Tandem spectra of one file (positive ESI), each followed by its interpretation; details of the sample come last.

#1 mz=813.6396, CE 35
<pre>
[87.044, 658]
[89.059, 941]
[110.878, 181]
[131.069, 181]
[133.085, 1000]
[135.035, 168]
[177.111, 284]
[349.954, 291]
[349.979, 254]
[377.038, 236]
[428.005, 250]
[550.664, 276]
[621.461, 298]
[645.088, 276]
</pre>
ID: Formula: undetermined. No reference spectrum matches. RT 108 s.

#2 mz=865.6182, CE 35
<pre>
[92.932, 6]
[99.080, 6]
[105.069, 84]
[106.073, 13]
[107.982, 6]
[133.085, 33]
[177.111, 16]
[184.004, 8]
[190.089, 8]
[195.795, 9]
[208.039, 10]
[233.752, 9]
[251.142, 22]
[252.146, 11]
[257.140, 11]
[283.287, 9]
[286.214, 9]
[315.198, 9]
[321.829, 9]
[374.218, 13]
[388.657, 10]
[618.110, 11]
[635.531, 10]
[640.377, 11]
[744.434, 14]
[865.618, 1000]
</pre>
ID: Formula: undetermined. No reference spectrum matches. The spectrum may be mixed. RT 109 s.

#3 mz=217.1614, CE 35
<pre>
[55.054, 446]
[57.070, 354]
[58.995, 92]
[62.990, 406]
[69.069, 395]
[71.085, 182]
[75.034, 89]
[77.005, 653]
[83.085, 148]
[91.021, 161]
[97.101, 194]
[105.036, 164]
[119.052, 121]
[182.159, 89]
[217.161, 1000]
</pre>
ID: Likely formula C12H24OS ([M+H]+, ion C12H25OS+). (p = 0.90). RT 110 s.
Ranked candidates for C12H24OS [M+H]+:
- 0.10 CCCCCCCCCCCC=S=O (in silico)
- 0.90 other
Peak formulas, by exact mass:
- 217.161: C12H25OS+ precursor
- 119.052: C5H11OS+
- 105.036: C4H9OS+
- 97.101: C7H13+
- 91.021: C3H7OS+
- 83.085: C6H11+
- 77.005: C2H5OS+
- 71.085: C5H11+
- 69.069: C5H9+
- 62.990: CH3OS+
- 58.995: C2H3S+
- 57.070: C4H9+
- 55.054: C4H7+

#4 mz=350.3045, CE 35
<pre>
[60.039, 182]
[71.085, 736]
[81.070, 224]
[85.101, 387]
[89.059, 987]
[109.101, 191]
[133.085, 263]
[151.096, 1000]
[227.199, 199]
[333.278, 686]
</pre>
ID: Ion formula probably C22H40NO2+. (p = 0.75) The spectrum may be mixed. RT 110 s.
Peak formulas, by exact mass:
- 333.278: C22H37O2+
- 227.199: C14H27O2+
- 109.101: C8H13+
- 85.101: C6H13+
- 81.070: C6H9+
- 71.085: C5H11+

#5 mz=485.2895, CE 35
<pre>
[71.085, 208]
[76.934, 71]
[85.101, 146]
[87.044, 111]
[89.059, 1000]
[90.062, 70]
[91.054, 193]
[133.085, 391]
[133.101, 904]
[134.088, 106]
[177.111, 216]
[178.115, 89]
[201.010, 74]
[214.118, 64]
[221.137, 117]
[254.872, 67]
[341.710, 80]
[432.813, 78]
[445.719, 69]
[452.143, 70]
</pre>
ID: Tentatively CCCc1ccc(C2OC(C(O)CO)C3OC(c4ccc(CCC)cc4)OC(CCC)C3O2)cc1 (C29H40O6, [M+H]+). (p = 0.64) The spectrum may be mixed. RT 110 s.
Ranked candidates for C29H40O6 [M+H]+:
- 0.64 CCCc1ccc(C2OC(C(O)CO)C3OC(c4ccc(CCC)cc4)OC(CCC)C3O2)cc1
- 0.36 other
Peak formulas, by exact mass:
- 133.101: C10H13+
- 91.054: C7H7+
- 87.044: C4H7O2+
- 85.101: C6H13+
- 71.085: C5H11+

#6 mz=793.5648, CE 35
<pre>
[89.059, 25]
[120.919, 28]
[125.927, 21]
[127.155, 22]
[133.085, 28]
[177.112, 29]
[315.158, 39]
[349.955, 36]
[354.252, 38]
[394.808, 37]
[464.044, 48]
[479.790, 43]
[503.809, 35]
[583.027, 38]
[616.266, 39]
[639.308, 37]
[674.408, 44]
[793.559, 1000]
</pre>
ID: Ion formula probably C40H82NaO13+. This ion alone may not settle the call. RT 111 s.

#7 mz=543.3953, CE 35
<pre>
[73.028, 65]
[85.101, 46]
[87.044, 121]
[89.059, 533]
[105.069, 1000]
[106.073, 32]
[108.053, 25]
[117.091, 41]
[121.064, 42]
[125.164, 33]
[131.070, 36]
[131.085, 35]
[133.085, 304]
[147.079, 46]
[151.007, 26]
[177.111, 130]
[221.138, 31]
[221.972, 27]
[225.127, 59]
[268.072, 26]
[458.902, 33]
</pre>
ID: Formula: undetermined. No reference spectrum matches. The spectrum may be mixed. RT 112 s.

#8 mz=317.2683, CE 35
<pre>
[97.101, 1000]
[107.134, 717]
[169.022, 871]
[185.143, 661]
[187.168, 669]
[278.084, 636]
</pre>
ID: Ion formula C18H37O4+; adduct and structure open. This scan alone may not settle the call. Much of the strong signal is not assigned to this ion. RT 113 s.

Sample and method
Species: Homo sapiens
Mass spectrometer: Obitrap ID-X Tribrid
Study design: Human tibial bone from four body donors was sampled fresh and again after skeletonisation outdoors at several post-mortem intervals. Metabolomics and lipidomics were run to find markers that separate fresh from decomposed bone and estimate the post-mortem interval.
Sample: method: HILIC, positive ESI, metabolomics; decomposition stage: Skeletonised; material: tibial bone; clinical group: deceased body donor; time: 834 days post-mortem
Study: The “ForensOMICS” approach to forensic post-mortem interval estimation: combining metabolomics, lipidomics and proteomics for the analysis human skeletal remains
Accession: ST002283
